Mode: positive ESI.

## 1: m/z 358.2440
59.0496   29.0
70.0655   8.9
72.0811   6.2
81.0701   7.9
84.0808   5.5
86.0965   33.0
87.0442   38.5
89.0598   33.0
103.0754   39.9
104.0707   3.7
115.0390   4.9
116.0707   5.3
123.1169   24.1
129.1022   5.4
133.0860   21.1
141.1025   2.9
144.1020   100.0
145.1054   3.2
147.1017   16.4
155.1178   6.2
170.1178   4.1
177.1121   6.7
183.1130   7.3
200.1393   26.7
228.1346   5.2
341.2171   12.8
Best ion formula, uncertain: C15H36NO8+. Confidence 0.51. tR 160 s.
Assigned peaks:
  341.2171 C15H33O8+ (NH3 lost)
  177.1121 C8H17O4+ (C7H19NO4 lost)
  170.1178 C9H16NO2+ (C6H20O6 lost)
  147.1017 C7H15O3+
  123.1169 C9H15+
  115.0390 C5H7O3+
  103.0754 C5H11O2+
  89.0598 C4H9O2+
  87.0442 C4H7O2+
  81.0701 C6H9+
  59.0496 C3H7O+

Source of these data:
Source: Homo sapiens
Instrument: Q Exactive
Study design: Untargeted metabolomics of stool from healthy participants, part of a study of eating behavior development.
Extract: ethanol-water (9:1)
Method: C18 RP-UHPLC, Q Exactive, positive mode
Material: stool
Clinical group: healthy
Dataset: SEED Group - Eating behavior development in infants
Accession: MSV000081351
